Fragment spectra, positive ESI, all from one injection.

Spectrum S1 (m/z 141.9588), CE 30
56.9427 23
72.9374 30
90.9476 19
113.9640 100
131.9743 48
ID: Reads as inorganic or metal-containing ion. Observed at 10.3 min.

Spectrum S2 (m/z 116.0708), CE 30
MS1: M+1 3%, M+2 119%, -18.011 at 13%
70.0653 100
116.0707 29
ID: Likely formula C5H9NO2 ([M+H]+, ion C5H10NO2+). Likely class: Carboxylic acids and derivatives. Observed at 10.4 min.
Assigned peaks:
  70.0653 = C4H8N+ loss of CH2O2
  116.0707 = C5H10NO2+ (precursor)
Possible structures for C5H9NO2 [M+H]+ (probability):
  Proline, O=C(O)C1CCCN1: 0.36
  not listed: 0.64

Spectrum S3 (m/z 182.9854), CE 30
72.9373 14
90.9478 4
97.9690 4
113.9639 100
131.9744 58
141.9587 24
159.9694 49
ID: Reads as inorganic or metal-containing ion. Observed at 10.3 min.

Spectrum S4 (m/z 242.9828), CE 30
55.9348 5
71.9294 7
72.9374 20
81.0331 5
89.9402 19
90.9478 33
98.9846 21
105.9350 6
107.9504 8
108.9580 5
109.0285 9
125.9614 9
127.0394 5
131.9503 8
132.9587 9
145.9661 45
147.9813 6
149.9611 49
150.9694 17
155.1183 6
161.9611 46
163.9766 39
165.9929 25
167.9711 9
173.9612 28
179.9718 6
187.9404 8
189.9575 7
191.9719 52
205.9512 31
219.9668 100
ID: Reads as inorganic or metal-containing ion. Observed at 10.3 min.

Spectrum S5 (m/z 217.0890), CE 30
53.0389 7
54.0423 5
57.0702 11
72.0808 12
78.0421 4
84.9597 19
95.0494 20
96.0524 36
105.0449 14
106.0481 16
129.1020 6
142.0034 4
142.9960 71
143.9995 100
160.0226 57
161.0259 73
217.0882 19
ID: Reads as magnesium adduct ion (MgC4H16N3O4Na+). Observed at 10.4 min.

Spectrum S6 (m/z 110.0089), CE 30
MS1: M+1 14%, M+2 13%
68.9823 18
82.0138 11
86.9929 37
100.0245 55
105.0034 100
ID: Reads as magnesium adduct ion (MgC3H4NO2+). Observed at 10.4 min.

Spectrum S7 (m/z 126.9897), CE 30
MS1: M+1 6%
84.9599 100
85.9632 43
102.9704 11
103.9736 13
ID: Reads as inorganic or metal-containing ion. Observed at 10.4 min.

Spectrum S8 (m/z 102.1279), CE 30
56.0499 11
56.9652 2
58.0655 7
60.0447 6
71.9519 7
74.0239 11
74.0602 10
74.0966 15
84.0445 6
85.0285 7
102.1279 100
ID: Likely formula C6H15N ([M+H]+, ion C6H16N+). The spectrum may be mixed. Observed at 10.4 min.

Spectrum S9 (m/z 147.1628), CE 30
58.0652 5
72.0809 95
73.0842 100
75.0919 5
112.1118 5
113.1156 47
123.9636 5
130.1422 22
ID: Formula: undetermined. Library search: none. The spectrum may be mixed. Observed at 10.4 min.

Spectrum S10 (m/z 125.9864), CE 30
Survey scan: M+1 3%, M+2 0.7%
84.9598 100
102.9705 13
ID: Reads as calcium adduct ion (CaC3H4NO2+). Observed at 10.4 min.

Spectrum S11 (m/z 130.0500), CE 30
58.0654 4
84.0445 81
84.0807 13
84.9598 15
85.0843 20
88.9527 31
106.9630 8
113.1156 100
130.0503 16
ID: Ion formula C5H8NO3+; adduct and structure open. Possibly formed in the source. The spectrum may be mixed. Observed at 10.3 min.

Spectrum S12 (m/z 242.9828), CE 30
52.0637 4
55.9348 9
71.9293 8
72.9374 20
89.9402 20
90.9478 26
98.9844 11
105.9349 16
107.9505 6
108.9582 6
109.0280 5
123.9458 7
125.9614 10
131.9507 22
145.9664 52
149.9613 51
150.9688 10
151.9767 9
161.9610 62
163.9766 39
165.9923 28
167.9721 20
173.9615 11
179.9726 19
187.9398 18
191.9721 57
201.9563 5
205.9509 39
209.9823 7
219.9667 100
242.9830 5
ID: Reads as inorganic or metal-containing ion. Observed at 10.4 min.

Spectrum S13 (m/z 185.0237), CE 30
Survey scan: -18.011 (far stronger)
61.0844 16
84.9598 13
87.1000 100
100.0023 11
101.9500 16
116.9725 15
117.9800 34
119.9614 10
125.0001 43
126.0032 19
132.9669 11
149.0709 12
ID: Reads as inorganic or metal-containing ion. A better scan would help confirm this. Observed at 10.4 min.

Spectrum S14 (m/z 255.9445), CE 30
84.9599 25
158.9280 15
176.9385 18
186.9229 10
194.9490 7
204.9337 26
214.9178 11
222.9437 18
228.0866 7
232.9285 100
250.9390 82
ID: Reads as inorganic or metal-containing ion. Observed at 10.4 min.

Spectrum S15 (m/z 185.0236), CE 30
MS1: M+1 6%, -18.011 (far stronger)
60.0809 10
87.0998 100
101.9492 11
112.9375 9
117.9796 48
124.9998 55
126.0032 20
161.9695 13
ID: Reads as inorganic or metal-containing ion. A better scan would help confirm this. Observed at 10.3 min.

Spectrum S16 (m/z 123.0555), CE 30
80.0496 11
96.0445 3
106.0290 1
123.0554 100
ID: [M+H]+ of C6H6N2O, probably Nicotinamide, NC(=O)c1cccnc1. Likely class: Pyridines and derivatives. Observed at 10.4 min.
Assigned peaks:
  80.0496 = C5H6N+ loss of HNCO
  96.0445 = C5H6NO+ loss of HCN
  106.0290 = C6H4NO+ loss of NH3
  123.0554 = C6H7N2O+ (precursor)
Possible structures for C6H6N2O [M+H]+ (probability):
  Nicotinamide, NC(=O)c1cccnc1: 0.75
  not listed: 0.25

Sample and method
Sample origin: Arabidopsis thaliana
Acquired on: Thermo Q Exactive HF hybrid Orbitrap
Run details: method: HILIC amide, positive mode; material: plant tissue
Project: Arabidopsis Nit1 knockout metabolomics
Accession: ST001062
